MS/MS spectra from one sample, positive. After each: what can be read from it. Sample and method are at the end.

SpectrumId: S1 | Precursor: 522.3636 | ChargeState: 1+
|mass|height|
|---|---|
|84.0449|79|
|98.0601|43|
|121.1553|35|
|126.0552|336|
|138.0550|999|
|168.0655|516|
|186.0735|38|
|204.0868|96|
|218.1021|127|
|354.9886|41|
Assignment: By mass alone: 168.0655 C8H10NO3+, 138.0550 C7H8NO2+, 126.0552 C6H8NO2+, 84.0449 C4H6NO+. RT = 6.9 min

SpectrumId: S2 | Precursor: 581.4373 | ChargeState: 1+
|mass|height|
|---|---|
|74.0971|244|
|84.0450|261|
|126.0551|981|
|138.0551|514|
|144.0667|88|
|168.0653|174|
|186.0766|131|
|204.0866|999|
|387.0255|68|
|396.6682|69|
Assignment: By mass alone: 138.0551 C7H8NO2+, 126.0551 C6H8NO2+, 84.0450 C4H6NO+. Possible markers: 84.0450 (glutamate or glutamine fragment). RT = 6.9 min

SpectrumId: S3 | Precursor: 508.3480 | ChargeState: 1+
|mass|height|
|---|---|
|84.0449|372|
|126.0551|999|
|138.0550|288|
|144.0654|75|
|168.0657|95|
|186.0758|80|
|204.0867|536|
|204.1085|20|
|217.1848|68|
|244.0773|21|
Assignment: Ranked ion formulas (unconfirmed): C25H50NO9+ (70% of fragment height). If C25H50NO9+: fragments: 204.0867 C8H14NO5+, 186.0758 C8H12NO4+, 168.0657 C8H10NO3+. RT = 6.9 min

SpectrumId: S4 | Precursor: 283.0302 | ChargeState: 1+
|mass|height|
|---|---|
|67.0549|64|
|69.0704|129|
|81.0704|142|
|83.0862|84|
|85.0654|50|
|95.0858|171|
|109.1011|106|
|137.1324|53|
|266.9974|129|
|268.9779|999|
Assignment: By mass alone: 81.0704 C6H9+, 69.0704 C5H9+. RT = 6.9 min

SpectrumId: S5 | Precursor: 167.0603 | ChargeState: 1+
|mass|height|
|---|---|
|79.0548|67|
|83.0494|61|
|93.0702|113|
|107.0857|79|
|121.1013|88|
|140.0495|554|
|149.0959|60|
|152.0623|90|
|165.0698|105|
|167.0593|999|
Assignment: Losses from the precursor: HCN to 140.0495. Ranked ion formulas (unconfirmed): C11H7N2+ (20% of fragment height). RT = 6.9 min

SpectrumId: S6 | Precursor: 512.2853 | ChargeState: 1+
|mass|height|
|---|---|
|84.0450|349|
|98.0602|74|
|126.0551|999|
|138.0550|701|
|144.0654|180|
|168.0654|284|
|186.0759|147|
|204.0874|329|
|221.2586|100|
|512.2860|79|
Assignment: Tentative composition C26H42NO9+. RT = 6.9 min.
Assigned peaks: 512.2860 = C26H42NO9+ precursor; 204.0874 = C8H14NO5+; 186.0759 = C8H12NO4+; 168.0654 = C8H10NO3+; 144.0654 = C6H10NO3+; 138.0550 = C7H8NO2+; 126.0551 = C6H8NO2+; 98.0602 = C5H8NO+; 84.0450 = C4H6NO+

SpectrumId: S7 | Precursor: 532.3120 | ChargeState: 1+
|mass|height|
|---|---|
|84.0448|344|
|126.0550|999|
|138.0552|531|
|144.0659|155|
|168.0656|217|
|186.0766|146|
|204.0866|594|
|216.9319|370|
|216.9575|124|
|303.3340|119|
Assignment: By mass alone: 168.0656 C8H10NO3+, 144.0659 C6H10NO3+, 138.0552 C7H8NO2+, 126.0550 C6H8NO2+, 84.0448 C4H6NO+. Possible markers: 84.0448 (glutamate or glutamine fragment). RT = 7.0 min

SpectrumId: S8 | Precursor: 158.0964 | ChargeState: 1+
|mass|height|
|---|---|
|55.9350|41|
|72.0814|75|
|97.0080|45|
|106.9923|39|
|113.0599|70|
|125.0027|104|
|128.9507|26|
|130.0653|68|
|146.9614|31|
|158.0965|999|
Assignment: Losses from the precursor: C2H4 to 130.0653. By mass alone: 130.0653 C9H8N+. Possible markers: 130.0653 (indole methylene). RT = 7.0 min

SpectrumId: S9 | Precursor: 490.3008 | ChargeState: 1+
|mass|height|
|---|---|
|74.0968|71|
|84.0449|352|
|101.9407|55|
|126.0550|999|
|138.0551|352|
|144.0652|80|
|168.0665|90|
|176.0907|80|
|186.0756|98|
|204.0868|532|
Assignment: By mass alone: 138.0551 C7H8NO2+, 126.0550 C6H8NO2+, 84.0449 C4H6NO+, 74.0968 C4H12N+. Possible markers: 84.0449 (glutamate or glutamine fragment). RT = 7.0 min

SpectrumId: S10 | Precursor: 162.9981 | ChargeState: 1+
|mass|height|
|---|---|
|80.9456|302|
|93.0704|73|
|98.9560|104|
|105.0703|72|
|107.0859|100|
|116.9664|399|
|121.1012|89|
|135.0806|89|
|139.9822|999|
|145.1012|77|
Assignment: Likely inorganic or metal-containing ion. RT = 7.0 min

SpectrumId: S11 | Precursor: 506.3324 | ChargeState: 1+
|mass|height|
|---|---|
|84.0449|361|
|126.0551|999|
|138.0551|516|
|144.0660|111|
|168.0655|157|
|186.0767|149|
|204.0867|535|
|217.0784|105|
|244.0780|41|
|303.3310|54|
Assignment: By mass alone: 168.0655 C8H10NO3+, 144.0660 C6H10NO3+, 138.0551 C7H8NO2+, 126.0551 C6H8NO2+, 84.0449 C4H6NO+. Possible markers: 84.0449 (glutamate or glutamine fragment). RT = 7.0 min

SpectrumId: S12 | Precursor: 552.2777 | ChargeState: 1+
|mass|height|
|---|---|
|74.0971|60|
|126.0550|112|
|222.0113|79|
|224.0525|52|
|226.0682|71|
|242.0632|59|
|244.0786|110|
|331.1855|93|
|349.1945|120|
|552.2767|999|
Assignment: C26H43NNaO10+; most likely C26H43NO10 as [M+Na]+. No structure assigned. RT = 7.0 min.
Assigned peaks: 552.2767 = C26H43NNaO10+ precursor; 242.0632 = C8H13NNaO6+; 226.0682 = C8H13NNaO5+; 224.0525 = C8H11NNaO5+; 126.0550 = C6H8NO2+; 74.0971 = C4H12N+

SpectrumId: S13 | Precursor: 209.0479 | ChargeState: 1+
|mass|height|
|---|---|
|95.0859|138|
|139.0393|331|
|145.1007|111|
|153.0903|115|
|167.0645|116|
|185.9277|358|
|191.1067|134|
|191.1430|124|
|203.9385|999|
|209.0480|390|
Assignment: Likely inorganic or metal-containing ion. This scan alone may not settle the call. RT = 7.0 min

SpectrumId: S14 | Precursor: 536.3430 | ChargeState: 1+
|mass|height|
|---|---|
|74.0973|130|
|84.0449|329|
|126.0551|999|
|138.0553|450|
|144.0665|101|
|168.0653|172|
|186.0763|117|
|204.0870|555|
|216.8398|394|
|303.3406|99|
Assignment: By mass alone: 138.0553 C7H8NO2+, 126.0551 C6H8NO2+, 84.0449 C4H6NO+. Possible markers: 84.0449 (glutamate or glutamine fragment). RT = 7.0 min

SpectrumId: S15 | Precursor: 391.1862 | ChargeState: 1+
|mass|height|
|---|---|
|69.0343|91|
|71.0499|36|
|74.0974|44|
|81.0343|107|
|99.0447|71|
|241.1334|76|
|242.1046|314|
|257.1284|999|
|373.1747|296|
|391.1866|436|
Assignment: C20H27N2O6+; most likely C20H26N2O6 as [M+H]+. No structure assigned. RT = 7.2 min.
Assigned peaks: 391.1866 = C20H27N2O6+ precursor; 257.1284 = C15H17N2O2+ (C5H10O4 lost); 242.1046 = C14H14N2O2+•; 241.1334 = C15H17N2O+ (C5H10O5 lost); 99.0447 = C5H7O2+; 81.0343 = C5H5O+; 74.0974 = C4H12N+; 69.0343 = C4H5O+

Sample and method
Organism or sample type: Calothrix sp. PCC 6303
MS platform: Q Exactive HF
This injection: extract: solid phase extraction; material: culture supernatant; setting: shaking flask culture
Title: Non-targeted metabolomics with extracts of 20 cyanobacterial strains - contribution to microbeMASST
